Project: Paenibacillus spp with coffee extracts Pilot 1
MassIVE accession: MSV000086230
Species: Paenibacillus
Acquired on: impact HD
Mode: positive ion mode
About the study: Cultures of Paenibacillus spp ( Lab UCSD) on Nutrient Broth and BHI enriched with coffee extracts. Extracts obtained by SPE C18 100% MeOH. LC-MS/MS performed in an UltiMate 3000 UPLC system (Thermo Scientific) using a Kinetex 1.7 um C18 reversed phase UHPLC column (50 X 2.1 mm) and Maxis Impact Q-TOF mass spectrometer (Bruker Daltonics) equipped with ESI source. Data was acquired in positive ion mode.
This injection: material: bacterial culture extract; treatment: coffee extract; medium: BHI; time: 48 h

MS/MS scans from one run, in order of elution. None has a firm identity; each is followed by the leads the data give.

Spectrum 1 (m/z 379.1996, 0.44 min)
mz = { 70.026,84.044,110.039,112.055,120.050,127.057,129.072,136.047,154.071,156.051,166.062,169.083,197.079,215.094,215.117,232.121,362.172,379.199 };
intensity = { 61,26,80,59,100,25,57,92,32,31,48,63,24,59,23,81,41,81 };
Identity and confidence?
Precursor loses NH3 to 362.172. Low-mass fragments fit 84.044 C4H6NO+. Commonly read as 84.044 (glutamate or glutamine fragment), though other structures fit. No confident formula. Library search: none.

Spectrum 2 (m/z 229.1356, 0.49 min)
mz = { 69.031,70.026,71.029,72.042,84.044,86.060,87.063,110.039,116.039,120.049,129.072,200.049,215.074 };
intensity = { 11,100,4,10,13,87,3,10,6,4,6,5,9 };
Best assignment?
Low-mass fragments fit 86.060 C4H8NO+, 84.044 C4H6NO+. No confident formula. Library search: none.

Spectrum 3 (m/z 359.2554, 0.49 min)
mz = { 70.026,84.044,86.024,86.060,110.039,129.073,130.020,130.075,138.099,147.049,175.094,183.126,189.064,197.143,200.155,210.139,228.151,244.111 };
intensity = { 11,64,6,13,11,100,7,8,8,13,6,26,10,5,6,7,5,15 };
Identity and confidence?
Low-mass fragments fit 86.060 C4H8NO+, 86.024 C3H4NO2+, 84.044 C4H6NO+. Commonly read as 84.044 (glutamate or glutamine fragment), though other structures fit. No confident formula. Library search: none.

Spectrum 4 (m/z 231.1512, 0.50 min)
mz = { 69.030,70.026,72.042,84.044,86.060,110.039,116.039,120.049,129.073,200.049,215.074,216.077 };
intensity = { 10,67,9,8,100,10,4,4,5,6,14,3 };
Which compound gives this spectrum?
Low-mass fragments fit 86.060 C4H8NO+, 84.044 C4H6NO+. No confident formula. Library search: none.

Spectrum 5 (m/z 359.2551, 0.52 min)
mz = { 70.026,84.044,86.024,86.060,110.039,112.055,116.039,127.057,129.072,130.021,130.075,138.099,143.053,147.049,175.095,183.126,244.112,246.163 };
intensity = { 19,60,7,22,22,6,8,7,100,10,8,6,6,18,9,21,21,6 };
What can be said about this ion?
Low-mass fragments fit 86.060 C4H8NO+, 86.024 C3H4NO2+, 84.044 C4H6NO+. Commonly read as 84.044 (glutamate or glutamine fragment), though other structures fit. No confident formula. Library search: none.

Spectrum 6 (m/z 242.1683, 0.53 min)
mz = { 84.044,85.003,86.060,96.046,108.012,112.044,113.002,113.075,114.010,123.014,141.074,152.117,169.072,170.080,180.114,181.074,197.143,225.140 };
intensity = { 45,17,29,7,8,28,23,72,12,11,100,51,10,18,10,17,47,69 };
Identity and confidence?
Precursor loses NH3 to 225.140. No confident formula. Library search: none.

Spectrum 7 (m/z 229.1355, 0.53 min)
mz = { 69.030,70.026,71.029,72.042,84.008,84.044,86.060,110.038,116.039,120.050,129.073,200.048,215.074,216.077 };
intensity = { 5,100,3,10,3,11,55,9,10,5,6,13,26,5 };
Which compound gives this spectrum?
Low-mass fragments fit 86.060 C4H8NO+, 84.044 C4H6NO+. No confident formula. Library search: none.

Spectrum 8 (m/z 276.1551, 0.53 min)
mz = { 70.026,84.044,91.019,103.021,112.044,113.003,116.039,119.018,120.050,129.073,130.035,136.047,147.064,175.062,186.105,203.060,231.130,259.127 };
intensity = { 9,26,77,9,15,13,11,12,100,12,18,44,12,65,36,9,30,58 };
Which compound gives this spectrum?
Precursor loses NH3 to 259.127. Low-mass fragments fit 84.044 C4H6NO+. Commonly read as 84.044 (glutamate or glutamine fragment), though other structures fit. No confident formula. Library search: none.
